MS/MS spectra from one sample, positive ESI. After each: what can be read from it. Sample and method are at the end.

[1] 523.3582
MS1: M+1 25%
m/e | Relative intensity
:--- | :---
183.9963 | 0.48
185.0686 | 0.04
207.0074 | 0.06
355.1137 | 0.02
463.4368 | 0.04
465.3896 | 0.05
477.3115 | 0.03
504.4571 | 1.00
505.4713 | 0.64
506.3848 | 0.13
Ion formula probably C26H53NO7P+. What was isolated is the M+1 isotope of that ion. RT = 92.5 min CE 35.

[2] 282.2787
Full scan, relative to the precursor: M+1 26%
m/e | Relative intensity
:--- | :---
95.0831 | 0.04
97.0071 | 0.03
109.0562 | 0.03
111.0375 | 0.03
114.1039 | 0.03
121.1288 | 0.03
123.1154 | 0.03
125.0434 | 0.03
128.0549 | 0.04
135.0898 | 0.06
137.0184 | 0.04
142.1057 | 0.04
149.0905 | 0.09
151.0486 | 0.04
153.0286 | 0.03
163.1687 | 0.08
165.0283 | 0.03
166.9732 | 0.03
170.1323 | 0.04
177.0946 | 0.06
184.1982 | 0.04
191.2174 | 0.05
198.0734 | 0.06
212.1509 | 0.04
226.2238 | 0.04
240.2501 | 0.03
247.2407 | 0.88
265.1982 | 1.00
Ion formula probably C18H36NO+. A better scan would help confirm this. Much of the strong signal is not assigned to this ion. RT = 91.1 min CE 35.

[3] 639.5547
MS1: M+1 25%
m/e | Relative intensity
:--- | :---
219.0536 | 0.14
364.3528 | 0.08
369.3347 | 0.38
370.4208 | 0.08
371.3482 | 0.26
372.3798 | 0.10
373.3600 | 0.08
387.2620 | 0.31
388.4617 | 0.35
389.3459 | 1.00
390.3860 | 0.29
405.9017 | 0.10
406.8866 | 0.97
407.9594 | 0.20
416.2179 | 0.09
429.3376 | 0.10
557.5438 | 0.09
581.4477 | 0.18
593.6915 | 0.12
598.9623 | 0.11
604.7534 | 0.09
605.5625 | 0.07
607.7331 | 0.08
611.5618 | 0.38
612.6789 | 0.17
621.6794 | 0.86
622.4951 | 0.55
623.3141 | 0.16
Ion formula probably C39H75O6+. A better scan would help confirm this. Much of the strong signal is not assigned to this ion. RT = 92.6 min CE 35.

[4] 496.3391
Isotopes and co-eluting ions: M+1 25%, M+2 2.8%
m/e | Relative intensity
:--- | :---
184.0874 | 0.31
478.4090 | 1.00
Ion formula probably C24H51NO7P+. A better scan would help confirm this. Much of the strong signal is not assigned to this ion. RT = 90.5 min CE 35.

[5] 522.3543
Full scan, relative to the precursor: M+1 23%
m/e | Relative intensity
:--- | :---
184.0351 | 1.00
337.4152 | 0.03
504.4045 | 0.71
Ion formula probably C26H53NO7P+. A better scan would help confirm this. RT = 90.8 min CE 35.

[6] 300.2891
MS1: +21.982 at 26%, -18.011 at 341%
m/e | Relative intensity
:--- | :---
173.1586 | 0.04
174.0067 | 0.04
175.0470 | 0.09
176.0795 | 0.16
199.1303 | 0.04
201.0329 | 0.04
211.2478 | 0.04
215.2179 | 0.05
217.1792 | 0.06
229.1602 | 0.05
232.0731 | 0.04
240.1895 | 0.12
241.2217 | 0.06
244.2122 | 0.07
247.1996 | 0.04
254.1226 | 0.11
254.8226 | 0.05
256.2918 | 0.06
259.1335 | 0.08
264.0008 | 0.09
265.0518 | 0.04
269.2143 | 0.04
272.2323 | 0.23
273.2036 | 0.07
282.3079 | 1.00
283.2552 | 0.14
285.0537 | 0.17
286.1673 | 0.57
Ion formula probably C18H38NO2+. Much of the strong signal is not assigned to this ion. RT = 91.9 min CE 35.

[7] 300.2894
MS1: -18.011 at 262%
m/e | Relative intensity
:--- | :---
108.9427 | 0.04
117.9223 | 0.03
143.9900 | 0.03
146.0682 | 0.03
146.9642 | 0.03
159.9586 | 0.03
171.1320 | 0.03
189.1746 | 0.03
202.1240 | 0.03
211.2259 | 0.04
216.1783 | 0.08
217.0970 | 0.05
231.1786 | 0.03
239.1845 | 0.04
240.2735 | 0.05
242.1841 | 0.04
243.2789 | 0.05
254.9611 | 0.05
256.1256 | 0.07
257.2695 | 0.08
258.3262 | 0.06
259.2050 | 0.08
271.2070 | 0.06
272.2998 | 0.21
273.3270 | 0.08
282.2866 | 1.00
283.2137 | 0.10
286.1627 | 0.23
Ion formula probably C18H38NO2+. Much of the strong signal is not assigned to this ion. RT = 91.1 min CE 35.

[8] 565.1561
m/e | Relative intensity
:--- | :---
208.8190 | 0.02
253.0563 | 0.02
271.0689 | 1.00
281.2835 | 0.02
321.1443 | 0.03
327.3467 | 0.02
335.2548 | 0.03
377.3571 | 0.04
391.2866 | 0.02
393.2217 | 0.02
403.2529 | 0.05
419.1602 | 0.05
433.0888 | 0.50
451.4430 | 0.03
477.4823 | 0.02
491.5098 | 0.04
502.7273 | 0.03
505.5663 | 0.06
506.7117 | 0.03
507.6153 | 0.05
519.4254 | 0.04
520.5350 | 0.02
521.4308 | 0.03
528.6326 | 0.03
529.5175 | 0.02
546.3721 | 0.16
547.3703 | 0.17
Ranked ion formulas (unconfirmed): C27H25N4O10+ 0.09. The spectrum may be mixed. RT = 92.0 min CE 35.

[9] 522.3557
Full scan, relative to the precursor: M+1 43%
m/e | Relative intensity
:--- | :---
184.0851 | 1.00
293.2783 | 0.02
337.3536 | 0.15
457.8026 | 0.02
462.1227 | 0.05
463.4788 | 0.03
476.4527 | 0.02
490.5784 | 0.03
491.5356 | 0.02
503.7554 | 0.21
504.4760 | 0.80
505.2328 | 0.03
Ion formula probably C26H53NO7P+. RT = 91.4 min CE 35.

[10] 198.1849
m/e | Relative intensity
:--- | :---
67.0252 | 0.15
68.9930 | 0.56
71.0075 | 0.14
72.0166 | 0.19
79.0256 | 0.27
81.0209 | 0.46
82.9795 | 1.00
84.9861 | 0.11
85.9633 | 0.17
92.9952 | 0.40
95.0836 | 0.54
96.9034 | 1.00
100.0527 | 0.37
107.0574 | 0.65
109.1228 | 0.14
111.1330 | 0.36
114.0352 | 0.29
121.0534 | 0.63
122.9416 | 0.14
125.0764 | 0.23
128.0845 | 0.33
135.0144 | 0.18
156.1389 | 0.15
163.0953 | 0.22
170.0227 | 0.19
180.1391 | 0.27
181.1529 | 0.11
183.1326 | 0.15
Ion formula probably C12H24NO+. A better scan would help confirm this. Much of the strong signal is not assigned to this ion. RT = 91.7 min CE 35.

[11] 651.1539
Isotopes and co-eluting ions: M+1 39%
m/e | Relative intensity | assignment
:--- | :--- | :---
271.0731 | 1.00 | C17H12NaO2+
351.2648 | 0.02 | 
403.2418 | 0.02 | 
409.2418 | 0.02 | 
423.4429 | 0.03 | 
425.4111 | 0.03 | 
426.4365 | 0.06 | 
433.2959 | 0.03 | 
475.1990 | 0.03 | 
476.5671 | 0.02 | 
484.0166 | 0.02 | 
519.1177 | 0.63 | 
565.3027 | 0.06 | 
591.4872 | 0.02 | 
593.6224 | 0.03 | 
597.2556 | 0.03 | 
607.4758 | 0.02 | 
615.6351 | 0.02 | 
618.6453 | 0.02 | 
619.5107 | 0.11 | 
632.5414 | 0.12 | 
633.4969 | 0.11 | 
Ion formula probably C27H32NaO17+. A better scan would help confirm this. RT = 91.2 min CE 35.

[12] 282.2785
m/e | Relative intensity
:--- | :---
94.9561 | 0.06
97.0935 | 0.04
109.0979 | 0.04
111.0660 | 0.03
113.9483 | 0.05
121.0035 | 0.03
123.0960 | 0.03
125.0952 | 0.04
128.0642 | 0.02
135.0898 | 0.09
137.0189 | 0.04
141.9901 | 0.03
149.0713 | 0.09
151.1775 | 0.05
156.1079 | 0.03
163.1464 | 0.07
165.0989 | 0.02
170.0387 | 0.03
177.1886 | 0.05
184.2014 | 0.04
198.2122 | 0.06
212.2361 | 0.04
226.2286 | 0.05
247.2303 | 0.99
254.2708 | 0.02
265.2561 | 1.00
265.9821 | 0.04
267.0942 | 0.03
Ion formula probably C18H36NO+. RT = 91.6 min CE 35.

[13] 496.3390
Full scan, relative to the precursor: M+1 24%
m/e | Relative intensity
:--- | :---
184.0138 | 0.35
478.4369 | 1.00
Ion formula probably C24H51NO7P+. A better scan would help confirm this. Much of the strong signal is not assigned to this ion. RT = 91.1 min CE 35.

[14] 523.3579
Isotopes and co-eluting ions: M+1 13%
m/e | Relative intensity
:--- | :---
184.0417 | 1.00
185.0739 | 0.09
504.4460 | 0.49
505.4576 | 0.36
Ion formula probably C26H53NO7P+. What was isolated is the M+1 isotope of that ion. RT = 90.4 min CE 35.

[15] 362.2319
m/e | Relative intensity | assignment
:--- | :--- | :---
123.0199 | 0.02 | 
128.0731 | 0.19 | 
130.9597 | 0.03 | 
145.0060 | 0.04 | 
159.1255 | 0.04 | 
163.1187 | 0.11 | 
182.0811 | 1.00 | C9H12NO3+
232.2449 | 0.03 | 
243.2476 | 0.06 | 
260.2670 | 0.06 | 
261.2902 | 0.03 | 
284.0752 | 0.03 | 
302.2667 | 0.47 | 
320.3058 | 0.06 | 
334.3189 | 0.02 | 
344.3084 | 0.07 | 
Ion formula probably C21H32NO4+. RT = 92.6 min CE 35.

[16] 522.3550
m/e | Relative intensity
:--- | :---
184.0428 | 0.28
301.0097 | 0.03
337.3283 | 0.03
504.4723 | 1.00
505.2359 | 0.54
Ion formula probably C26H53NO7P+. A better scan would help confirm this. Much of the strong signal is not assigned to this ion. The spectrum may be mixed. RT = 92.4 min CE 35.

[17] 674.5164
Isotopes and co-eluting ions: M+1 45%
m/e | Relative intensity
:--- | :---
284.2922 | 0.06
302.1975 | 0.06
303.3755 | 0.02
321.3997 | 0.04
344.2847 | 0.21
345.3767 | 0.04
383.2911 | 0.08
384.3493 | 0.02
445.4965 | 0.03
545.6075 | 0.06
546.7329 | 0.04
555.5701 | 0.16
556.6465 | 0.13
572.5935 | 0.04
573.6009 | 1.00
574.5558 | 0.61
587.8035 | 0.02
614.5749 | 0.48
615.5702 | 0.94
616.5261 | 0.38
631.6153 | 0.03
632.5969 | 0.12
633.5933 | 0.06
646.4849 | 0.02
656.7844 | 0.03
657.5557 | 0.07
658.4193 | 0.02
Likely inorganic or metal-containing ion. RT = 92.6 min CE 35.

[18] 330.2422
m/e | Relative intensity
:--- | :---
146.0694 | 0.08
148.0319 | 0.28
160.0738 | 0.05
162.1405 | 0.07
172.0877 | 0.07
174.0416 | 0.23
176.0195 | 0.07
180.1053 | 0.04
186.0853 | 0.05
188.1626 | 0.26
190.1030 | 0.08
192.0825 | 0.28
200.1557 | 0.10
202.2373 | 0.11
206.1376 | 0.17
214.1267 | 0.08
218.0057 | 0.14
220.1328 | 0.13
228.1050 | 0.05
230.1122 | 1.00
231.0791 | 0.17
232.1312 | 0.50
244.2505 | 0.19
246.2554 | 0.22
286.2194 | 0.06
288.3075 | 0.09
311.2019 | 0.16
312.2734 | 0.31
Ion formula probably C21H32NO2+. Much of the strong signal is not assigned to this ion. RT = 92.2 min CE 35.

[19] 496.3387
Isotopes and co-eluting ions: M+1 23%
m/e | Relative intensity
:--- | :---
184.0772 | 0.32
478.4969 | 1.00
Ion formula probably C24H51NO7P+. Much of the strong signal is not assigned to this ion. RT = 90.5 min CE 35.

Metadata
Listed for the study as a whole: Petroselinum crispum, blank sample
Instrument: LTQ-FT (Thermo Fisher Scientific)
Sample: cultivar: Paramount; organism: Petroselinum crispum; tissue: root
Data set: LC-MS analysis of parsley
